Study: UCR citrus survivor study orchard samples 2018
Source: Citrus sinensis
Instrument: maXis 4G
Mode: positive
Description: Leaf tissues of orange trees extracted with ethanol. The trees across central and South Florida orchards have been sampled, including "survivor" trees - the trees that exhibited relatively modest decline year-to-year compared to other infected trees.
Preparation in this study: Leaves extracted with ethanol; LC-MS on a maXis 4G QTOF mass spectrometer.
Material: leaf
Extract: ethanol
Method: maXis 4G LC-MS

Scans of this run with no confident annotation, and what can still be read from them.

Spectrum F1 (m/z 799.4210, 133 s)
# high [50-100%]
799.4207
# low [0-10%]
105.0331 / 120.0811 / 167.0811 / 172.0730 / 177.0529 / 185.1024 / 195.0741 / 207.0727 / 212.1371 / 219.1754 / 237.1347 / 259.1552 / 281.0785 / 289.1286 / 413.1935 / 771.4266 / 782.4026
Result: Neutral losses: CO to 771.4266. By mass alone: 167.0811 C8H11N2O2+, 120.0811 C8H10N+.

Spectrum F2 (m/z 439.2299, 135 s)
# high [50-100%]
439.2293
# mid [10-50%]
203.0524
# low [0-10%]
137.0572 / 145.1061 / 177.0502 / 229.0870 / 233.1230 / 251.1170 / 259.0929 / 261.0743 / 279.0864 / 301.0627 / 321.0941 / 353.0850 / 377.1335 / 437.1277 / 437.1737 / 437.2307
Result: Tentative composition C21H36NaO8+.

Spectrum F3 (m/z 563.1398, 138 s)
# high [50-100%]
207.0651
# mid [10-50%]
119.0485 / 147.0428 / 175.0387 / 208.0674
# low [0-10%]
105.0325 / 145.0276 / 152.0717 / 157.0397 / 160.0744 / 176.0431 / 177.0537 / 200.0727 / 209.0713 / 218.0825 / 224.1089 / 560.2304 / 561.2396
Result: Tentative composition C26H27O14+. This scan alone may not settle the call. (p = 0.80).
Fragment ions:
- 207.0651 C11H11O4+
- 177.0537 C10H9O3+
- 175.0387 C10H7O3+
- 119.0485 C8H7O+
Ranked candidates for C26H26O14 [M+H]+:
- COc1cc(C=CC(=O)OC(C(=O)O)C(O)C(OC(=O)C=Cc2ccc(O)c(OC)c2)C(O)C(=O)O)ccc1O, p=0.19
- COc1cc(C=CC(=O)OC(C(=O)O)C(O)C(O)C(OC(=O)C=Cc2ccc(O)c(OC)c2)C(=O)O)ccc1O (in silico), p=0.06
- none of these, p=0.75

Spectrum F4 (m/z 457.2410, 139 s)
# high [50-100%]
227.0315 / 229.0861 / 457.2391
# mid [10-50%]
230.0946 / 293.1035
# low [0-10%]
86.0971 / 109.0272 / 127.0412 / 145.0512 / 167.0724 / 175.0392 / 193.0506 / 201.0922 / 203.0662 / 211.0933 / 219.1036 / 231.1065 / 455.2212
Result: Tentative composition C21H38NaO9+. This ion alone may not settle the call. (p = 0.73).
Fragment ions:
- 457.2391 C21H38NaO9+ (precursor)
- 229.0861 C14H13O3+
- 211.0933 C9H16NaO4+
- 175.0392 C10H7O3+

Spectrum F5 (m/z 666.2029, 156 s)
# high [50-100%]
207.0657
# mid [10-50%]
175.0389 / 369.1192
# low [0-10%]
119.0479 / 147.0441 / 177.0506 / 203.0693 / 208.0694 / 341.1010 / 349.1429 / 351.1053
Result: Tentative composition C30H36NO16+. This ion alone may not settle the call. (p = 0.52).
Fragment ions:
- 369.1192 C20H19NO6+•
- 351.1053 C17H19O8+
- 207.0657 C11H11O4+
- 175.0389 C10H7O3+
- 147.0441 C9H7O2+

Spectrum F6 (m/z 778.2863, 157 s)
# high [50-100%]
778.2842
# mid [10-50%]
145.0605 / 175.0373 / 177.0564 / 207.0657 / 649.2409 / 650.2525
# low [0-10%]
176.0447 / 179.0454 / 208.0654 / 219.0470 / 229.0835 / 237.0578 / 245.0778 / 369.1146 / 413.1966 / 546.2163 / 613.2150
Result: Neutral losses: C5H7NO3 to 649.2409. By mass alone: 145.0605 C5H9N2O3+.

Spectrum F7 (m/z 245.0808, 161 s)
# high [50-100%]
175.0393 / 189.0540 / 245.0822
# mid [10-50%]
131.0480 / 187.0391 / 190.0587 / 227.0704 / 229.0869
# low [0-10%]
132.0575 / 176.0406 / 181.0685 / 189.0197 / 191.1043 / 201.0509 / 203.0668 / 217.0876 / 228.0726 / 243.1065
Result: The ion is C14H13O4+. This scan alone may not settle the call. (p = 0.98).
Fragment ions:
- 245.0822 C14H13O4+ (precursor)
- 227.0704 C14H11O3+
- 189.0540 C11H9O3+
- 187.0391 C11H7O3+
- 175.0393 C10H7O3+
- 131.0480 C9H7O+
Ranked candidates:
- 3'-Hydroxyxanthyletin, CC1(C)Oc2cc3oc(=O)ccc3cc2C=C1O as [M+H]+, p=0.13
- Khellactone, CC1(C)Oc2ccc3ccc(=O)oc3c2C(O)C1O as [M+H-H2O]+, p=0.08
- C=C(CO)C1Cc2c(ccc3ccc(=O)oc23)O1 as [M+H]+, p=0.07
- none of these, p=0.72

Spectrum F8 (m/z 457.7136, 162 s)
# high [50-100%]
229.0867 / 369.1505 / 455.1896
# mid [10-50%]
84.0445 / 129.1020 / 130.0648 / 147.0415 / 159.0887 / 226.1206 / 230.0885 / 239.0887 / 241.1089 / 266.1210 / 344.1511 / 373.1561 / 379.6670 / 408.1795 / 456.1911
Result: Neutral losses: C6H6 to 379.6670. By mass alone: 130.0648 C9H8N+, 129.1020 C6H13N2O+, 84.0445 C4H6NO+.

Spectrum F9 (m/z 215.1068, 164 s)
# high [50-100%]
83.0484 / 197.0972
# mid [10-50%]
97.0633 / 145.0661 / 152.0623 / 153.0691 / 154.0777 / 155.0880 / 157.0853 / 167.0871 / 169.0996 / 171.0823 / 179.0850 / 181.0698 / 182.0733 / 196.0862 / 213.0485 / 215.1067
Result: Tentative composition C14H15O2+. This ion alone may not settle the call.

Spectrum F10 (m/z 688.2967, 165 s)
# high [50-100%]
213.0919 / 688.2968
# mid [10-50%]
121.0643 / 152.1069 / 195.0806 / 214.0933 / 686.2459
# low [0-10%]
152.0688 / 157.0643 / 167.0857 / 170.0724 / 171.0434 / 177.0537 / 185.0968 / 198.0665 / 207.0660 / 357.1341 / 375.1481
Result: Tentative composition C35H46NO13+.

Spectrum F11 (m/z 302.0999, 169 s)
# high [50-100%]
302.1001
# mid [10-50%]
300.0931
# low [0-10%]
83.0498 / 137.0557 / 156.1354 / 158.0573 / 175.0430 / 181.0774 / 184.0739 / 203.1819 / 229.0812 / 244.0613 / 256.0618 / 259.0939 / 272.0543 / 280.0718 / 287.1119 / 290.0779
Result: The ion is C14H17NNaO5+. This ion alone may not settle the call.

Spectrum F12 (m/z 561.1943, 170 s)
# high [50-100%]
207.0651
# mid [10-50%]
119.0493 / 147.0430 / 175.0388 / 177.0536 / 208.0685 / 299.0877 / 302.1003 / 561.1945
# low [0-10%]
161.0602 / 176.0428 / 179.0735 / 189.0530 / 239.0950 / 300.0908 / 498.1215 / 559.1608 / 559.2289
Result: Tentative composition C26H34NaO12+. (p = 0.81).
Fragment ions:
- 561.1945 C26H34NaO12+ (precursor)
- 302.1003 C13H18O8+•
- 299.0877 C15H16NaO5+
- 207.0651 C11H11O4+
- 177.0536 C10H9O3+
- 175.0388 C10H7O3+
- 147.0430 C9H7O2+
- 119.0493 C8H7O+

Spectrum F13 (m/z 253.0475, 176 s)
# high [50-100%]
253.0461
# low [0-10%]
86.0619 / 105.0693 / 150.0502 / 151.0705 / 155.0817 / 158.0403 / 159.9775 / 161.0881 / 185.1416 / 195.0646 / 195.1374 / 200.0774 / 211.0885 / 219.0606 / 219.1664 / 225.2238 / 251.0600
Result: The ion is C13H10NaO4+. This ion alone may not settle the call.

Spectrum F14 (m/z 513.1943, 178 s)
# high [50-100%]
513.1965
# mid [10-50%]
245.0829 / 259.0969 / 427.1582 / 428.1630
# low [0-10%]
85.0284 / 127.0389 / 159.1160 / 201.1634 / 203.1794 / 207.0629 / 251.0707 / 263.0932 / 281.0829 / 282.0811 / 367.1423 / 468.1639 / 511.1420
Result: By mass alone: 159.1160 C12H15+, 127.0389 C6H7O3+, 85.0284 C4H5O2+.

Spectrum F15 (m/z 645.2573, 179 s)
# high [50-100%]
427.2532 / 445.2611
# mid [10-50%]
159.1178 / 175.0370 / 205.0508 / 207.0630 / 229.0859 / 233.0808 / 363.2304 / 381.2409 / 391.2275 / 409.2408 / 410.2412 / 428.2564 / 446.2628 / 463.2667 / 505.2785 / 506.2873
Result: Tentative composition C30H45O13S+. This scan alone may not settle the call. (p = 0.62).
Fragment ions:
- 506.2873 C28H42O8+•
- 505.2785 C28H41O8+
- 463.2667 C26H39O7+
- 445.2611 C23H41O6S+
- 427.2532 C19H39O10+
- 381.2409 C25H33O3+
- 363.2304 C25H31O2+
- 233.0808 C13H13O4+
- 229.0859 C14H13O3+

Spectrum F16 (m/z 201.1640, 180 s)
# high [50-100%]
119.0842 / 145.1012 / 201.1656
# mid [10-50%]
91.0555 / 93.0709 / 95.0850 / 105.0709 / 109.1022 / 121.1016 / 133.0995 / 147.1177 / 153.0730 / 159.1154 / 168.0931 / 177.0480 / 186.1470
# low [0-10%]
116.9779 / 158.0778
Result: Neutral losses: C4H8 to 145.1012. By mass alone: 145.1012 C11H13+, 121.1016 C9H13+, 95.0850 C7H11+.

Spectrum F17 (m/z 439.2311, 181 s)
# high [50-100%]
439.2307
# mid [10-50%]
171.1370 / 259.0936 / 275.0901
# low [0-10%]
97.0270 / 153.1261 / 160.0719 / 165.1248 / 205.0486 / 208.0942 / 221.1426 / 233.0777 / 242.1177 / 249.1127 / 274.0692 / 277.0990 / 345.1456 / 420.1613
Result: Unknown.

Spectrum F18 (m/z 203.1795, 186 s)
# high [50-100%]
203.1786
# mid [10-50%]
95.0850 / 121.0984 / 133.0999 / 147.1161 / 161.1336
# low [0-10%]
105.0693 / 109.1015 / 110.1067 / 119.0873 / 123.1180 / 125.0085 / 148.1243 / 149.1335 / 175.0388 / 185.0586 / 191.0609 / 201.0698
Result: The ion is C15H23+.

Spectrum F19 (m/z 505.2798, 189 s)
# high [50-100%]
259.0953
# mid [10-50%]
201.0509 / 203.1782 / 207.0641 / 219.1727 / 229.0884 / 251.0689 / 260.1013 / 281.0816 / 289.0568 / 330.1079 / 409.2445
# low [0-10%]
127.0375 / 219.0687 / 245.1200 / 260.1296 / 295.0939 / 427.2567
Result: Tentative composition C28H41O8+. This scan alone may not settle the call. (p = 0.86).
Fragment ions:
- 330.1079 C18H18O6+•
- 259.0953 C15H15O4+
- 251.0689 C16H11O3+
- 207.0641 C11H11O4+
- 203.1782 C15H23+

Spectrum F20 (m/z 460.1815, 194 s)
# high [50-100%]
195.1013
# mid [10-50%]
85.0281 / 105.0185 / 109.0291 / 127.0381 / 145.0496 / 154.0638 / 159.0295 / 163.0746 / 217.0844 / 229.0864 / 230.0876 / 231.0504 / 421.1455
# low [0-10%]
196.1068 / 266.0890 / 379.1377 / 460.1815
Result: Likely formula C20H26O11 ([M+NH4]+, ion C20H30NO11+). (p = 0.88).
Fragment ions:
- 460.1815 C20H30NO11+ (precursor)
- 379.1377 C19H23O8+
- 231.0504 C9H11O7+
- 229.0864 C14H13O3+
- 195.1013 C11H15O3+
- 163.0746 C10H11O2+
- 145.0496 C6H9O4+
- 127.0381 C6H7O3+
- 109.0291 C6H5O2+
- 105.0185 C3H5O4+
- 85.0281 C4H5O2+

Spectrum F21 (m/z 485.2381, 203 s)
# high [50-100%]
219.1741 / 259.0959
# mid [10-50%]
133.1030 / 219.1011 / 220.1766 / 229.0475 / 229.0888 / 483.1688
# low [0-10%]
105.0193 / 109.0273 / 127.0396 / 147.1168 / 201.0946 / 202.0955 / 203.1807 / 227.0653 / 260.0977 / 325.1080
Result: By mass alone: 147.1168 C11H15+.

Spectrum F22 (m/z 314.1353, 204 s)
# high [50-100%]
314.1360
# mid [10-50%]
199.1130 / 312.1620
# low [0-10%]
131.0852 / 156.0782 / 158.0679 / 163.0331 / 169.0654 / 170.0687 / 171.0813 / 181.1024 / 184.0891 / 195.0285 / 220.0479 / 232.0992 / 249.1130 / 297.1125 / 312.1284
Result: By mass alone: 131.0852 C10H11+.

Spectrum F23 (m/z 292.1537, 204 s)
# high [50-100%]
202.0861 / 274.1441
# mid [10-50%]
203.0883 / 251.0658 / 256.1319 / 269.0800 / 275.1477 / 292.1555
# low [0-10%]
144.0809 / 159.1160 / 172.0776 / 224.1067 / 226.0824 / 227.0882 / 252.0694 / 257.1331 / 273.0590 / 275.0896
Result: Likely formula C16H21NO4 ([M+H]+, ion C16H22NO4+). (p = 0.88).
Fragment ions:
- 292.1555 C16H22NO4+ (precursor)
- 274.1441 C16H20NO3+
- 256.1319 C16H18NO2+
- 224.1067 C15H14NO+
- 202.0861 C12H12NO2+
- 159.1160 C12H15+
- 144.0809 C10H10N+
Ranked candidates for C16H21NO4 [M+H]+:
- Edulinine, COc1c(CC(O)C(C)(C)O)c(=O)n(C)c2ccccc12, p=0.32
- none of these, p=0.68

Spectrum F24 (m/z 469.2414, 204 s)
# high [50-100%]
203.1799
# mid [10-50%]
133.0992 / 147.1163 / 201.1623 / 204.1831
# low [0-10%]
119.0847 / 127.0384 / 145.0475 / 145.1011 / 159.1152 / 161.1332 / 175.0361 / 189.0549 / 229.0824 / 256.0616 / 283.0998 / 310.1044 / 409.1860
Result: Tentative composition C24H37O9+. This scan alone may not settle the call. (p = 0.82).
Fragment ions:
- 409.1860 C21H29O8+
- 203.1799 C15H23+
- 189.0549 C11H9O3+
- 147.1163 C11H15+
- 145.1011 C11H13+
- 127.0384 C6H7O3+
- 119.0847 C9H11+

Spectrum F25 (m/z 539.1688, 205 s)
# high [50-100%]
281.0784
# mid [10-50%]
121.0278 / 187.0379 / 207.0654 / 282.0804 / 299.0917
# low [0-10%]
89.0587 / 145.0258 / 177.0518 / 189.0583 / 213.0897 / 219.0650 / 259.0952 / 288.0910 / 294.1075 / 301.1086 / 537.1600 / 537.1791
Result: Tentative composition C30H28NaO8+. (p = 0.88).
Fragment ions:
- 299.0917 C17H15O5+
- 281.0784 C15H14NaO4+
- 259.0952 C15H15O4+
- 219.0650 C12H11O4+
- 213.0897 C14H13O2+
- 207.0654 C11H11O4+
- 187.0379 C11H7O3+
- 177.0518 C8H10NaO3+
- 145.0258 C7H6NaO2+
- 121.0278 C7H5O2+
